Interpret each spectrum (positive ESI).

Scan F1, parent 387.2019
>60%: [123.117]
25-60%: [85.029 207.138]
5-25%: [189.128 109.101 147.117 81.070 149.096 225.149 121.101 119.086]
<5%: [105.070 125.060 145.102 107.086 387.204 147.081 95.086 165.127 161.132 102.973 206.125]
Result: C19H31O8+; most likely C19H30O8 as [M+H]+. No structure assigned. Likely class: Prenol lipids. RT = 114 s.
Ranked candidates for C19H30O8 [M+H]+: CC(=O)C=C(O)C1=C(C)CC(OC2OC(CO)C(O)C(O)C2O)CC1(C)C, p=32%; CC(=O)C=CC12OC1(C)CC(OC1OC(CO)C(O)C(O)C1O)CC2(C)C, p=11%; Citroside A, CC(=O)C=C=C1C(C)(C)CC(O)CC1(C)OC1OC(CO)C(O)C(O)C1O, p=4%; not listed, p=53%
Peaks: 387.204: precursor; 225.149: C13H21O3+; 207.138: C13H19O2+; 189.128: C13H17O+; 149.096: C10H13O+; 147.117: C11H15+; 123.117: C9H15+; 121.101: C9H13+; 119.086: C9H11+; 109.101: C8H13+; 85.029: C4H5O2+; 81.070: C6H9+

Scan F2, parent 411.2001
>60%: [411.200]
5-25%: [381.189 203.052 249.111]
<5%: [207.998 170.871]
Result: C19H32NaO8+; most likely C19H32O8 as [M+Na]+. No structure assigned. A better scan would help confirm this. RT = 150 s.
Peaks: 411.200: precursor; 381.189: C18H30NaO7+ (loss of CH2O); 249.111: C12H18NaO4+; 203.052: C6H12NaO6+

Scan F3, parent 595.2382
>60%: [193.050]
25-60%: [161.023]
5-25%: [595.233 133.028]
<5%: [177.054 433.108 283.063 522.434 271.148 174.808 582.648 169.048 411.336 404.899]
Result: Ion formula probably C29H39O13+. RT = 159 s.
Peaks: 595.233: precursor; 193.050: C10H9O4+; 161.023: C9H5O3+; 133.028: C8H5O2+

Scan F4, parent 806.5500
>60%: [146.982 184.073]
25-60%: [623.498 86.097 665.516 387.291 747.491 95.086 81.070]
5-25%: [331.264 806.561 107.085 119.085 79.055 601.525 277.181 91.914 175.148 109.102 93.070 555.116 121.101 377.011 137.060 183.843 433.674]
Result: Small ions: 121.101 C9H13+, 119.085 C9H11+, 109.102 C8H13+, 107.085 C8H11+, 95.086 C7H11+, 93.070 C7H9+, 86.097 C5H12N+, 81.070 C6H9+, 79.055 C6H7+. RT = 327 s

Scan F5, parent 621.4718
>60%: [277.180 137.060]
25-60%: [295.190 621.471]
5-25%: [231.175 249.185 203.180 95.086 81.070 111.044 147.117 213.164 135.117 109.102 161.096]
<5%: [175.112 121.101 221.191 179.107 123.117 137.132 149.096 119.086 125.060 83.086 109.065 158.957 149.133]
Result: Ion formula probably C37H65O7+. RT = 340 s.
Peaks: 621.471: precursor; 295.190: C17H27O4+; 277.180: C17H25O3+; 249.185: C16H25O2+; 231.175: C16H23O+; 213.164: C16H21+; 203.180: C15H23+; 175.112: C12H15O+; 161.096: C11H13O+; 147.117: C11H15+; 137.060: C8H9O2+; 135.117: C10H15+; 111.044: C6H7O2+; 109.102: C8H13+; 95.086: C7H11+; 81.070: C6H9+

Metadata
Organism: Cucumis melo
MS platform: q-exactive
Treatment: untreated seeds (control)
Material: leaf
Time: 45 days plant
Title: Bacterized plants 2 - control and 3610
